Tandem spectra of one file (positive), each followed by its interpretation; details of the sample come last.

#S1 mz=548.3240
86.095 77 C5H12N+
145.095 44 C6H13N2O2+
173.089 57 C7H13N2O3+
183.147 34 C10H19N2O+
197.125 33
199.178 90 C11H23N2O+
203.100 41 C8H15N2O4+
211.144 24 C11H19N2O2+
215.136 86 C10H19N2O3+
227.172 33 C12H23N2O2+
231.096 47 C9H15N2O5+
243.132 33 C11H19N2O4+
244.164 100 C11H22N3O3+
302.133 33 C12H20N3O6+
325.185 65
326.171 31
341.180 22
358.207 33
Annotation?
Ion formula probably C24H46N5O9+. Another ion of the same compound would help confirm this. Elutes at 3.2 min.

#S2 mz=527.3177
86.095 11 C5H12N+
110.068 10
120.079 7
136.073 14
141.099 9
155.115 13 C8H15N2O+
183.112 13 C9H15N2O2+
187.105 40 C8H15N2O3+
200.137 100 C9H18N3O2+
201.139 13
213.122 9 C10H17N2O3+
215.134 14
228.132 26 C10H18N3O3+
229.150 10
257.136 10
285.136 8
341.220 7 C21H29N2O2+ (C3H14N4O5 lost)
373.210 9 C21H29N2O4+ (C3H14N4O3 lost)
Annotation?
Ion formula probably C24H43N6O7+. Elutes at 3.1 min.

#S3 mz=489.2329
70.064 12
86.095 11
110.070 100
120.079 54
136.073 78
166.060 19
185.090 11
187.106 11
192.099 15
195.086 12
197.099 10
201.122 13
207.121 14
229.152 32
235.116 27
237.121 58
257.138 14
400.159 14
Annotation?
By mass alone: 86.095 C5H12N+, 70.064 C4H8N+. Elutes at 3.4 min.

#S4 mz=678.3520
126.020 11 C2H8NO3S+
136.071 3
159.089 16
208.063 6 C7H14NO4S+
209.129 4
227.140 7 C16H19O+
235.140 4
263.134 4
272.174 8
319.239 9
337.252 42
338.253 8
449.217 4 C21H37O8S+
462.267 100 C22H40NO9+
463.269 32
464.277 10
480.277 14
481.279 4
Annotation?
[M+H]+ of C32H55NO12S; a weak lead is CC(CCC(=O)NCCS(=O)(=O)O)C1CCC2C3C(O)CC4CC(OC5OC(CO)C(O)C(O)C5O)CCC4(C)C3CC(O)C12C or something close to it. Elutes at 4.2 min.
Chance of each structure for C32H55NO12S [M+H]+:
- 0.18 CC(CCC(=O)NCCS(=O)(=O)O)C1CCC2C3C(O)CC4CC(OC5OC(CO)C(O)C(O)C5O)CCC4(C)C3CC(O)C12C
- 0.82 other

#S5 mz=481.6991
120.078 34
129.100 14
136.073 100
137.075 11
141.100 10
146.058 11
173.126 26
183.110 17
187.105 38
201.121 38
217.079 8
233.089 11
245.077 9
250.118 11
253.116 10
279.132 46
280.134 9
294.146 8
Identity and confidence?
Unassigned. Elutes at 2.6 min.

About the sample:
Organism or sample type: Mus musculus
MS platform: impact
Run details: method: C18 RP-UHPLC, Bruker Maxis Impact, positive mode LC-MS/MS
Keywords: GNPS, Metabolomics, mus musculus
